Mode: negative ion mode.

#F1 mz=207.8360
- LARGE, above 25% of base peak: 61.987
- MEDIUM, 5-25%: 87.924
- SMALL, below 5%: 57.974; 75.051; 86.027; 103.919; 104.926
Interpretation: Likely inorganic or metal-containing ion. The spectrum may be mixed. RT = 120 s Collision energy 60.

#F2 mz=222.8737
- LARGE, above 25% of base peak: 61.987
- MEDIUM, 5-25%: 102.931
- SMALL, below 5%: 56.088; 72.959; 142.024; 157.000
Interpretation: Likely inorganic or metal-containing ion. The spectrum may be mixed. RT = 129 s Collision energy 60.

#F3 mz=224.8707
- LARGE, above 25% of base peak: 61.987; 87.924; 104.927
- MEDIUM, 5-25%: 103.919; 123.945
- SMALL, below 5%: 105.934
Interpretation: Likely inorganic or metal-containing ion. The spectrum may be mixed. RT = 131 s Collision energy 60.

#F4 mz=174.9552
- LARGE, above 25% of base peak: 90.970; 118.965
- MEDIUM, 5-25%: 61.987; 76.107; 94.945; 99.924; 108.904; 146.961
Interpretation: Likely inorganic or metal-containing ion. RT = 137 s Collision energy 60.

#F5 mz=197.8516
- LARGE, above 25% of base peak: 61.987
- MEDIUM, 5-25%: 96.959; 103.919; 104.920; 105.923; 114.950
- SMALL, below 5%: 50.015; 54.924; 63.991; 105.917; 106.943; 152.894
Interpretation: Likely inorganic or metal-containing ion. The spectrum may be mixed. RT = 137 s Collision energy 60.

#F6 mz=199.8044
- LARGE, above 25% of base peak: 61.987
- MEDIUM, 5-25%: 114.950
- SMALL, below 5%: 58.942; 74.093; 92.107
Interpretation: Likely inorganic or metal-containing ion. RT = 142 s Collision energy 60.

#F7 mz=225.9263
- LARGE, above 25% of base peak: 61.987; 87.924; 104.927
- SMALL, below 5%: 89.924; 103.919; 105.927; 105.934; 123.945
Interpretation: Likely inorganic or metal-containing ion. RT = 142 s Collision energy 60.

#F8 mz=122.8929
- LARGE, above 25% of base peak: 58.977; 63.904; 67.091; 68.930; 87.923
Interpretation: Likely inorganic or metal-containing ion. RT = 144 s Collision energy 60.

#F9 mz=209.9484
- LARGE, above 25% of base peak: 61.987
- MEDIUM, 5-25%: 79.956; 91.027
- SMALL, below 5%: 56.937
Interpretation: Likely inorganic or metal-containing ion. RT = 146 s Collision energy 60.

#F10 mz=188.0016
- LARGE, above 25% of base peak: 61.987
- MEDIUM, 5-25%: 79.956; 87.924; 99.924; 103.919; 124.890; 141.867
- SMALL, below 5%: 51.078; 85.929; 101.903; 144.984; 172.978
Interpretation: Likely inorganic or metal-containing ion. The spectrum may be mixed. RT = 148 s Collision energy 60.

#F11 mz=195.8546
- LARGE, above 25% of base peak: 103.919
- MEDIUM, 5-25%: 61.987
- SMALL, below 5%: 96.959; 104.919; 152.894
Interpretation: Likely inorganic or metal-containing ion. The spectrum may be mixed. RT = 152 s Collision energy 60.

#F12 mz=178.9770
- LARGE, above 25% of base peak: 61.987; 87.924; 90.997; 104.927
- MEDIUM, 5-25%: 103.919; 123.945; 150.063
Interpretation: Likely inorganic or metal-containing ion. RT = 153 s Collision energy 60.

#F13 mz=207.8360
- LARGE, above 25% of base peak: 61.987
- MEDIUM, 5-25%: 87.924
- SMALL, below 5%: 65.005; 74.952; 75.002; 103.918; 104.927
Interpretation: Likely inorganic or metal-containing ion. The spectrum may be mixed. RT = 161 s Collision energy 60.

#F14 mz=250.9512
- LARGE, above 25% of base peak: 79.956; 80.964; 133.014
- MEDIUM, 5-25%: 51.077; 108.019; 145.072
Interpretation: Likely inorganic or metal-containing ion. RT = 165 s Collision energy 60.

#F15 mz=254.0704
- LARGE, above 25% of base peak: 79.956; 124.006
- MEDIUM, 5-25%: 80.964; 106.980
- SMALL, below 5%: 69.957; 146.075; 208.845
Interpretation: Ion C8H16NO6S-, likely [M-H]- of C8H17NO6S; structure open. Some main peaks are unassigned, so the spectrum may be mixed. RT = 171 s Collision energy 60.

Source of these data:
Source: Rattus norvegicus
Mass spectrometer: Thermo Q Exactive Orbitrap
Preparation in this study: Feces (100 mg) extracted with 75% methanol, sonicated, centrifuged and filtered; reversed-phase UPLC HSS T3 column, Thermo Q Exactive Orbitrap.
Time: 2 weeks
Health: CCl4-induced liver fibrosis
Material: feces
Dose: 0.07875 g/kg body weight
Treatment: Rhododendron molle extract
Data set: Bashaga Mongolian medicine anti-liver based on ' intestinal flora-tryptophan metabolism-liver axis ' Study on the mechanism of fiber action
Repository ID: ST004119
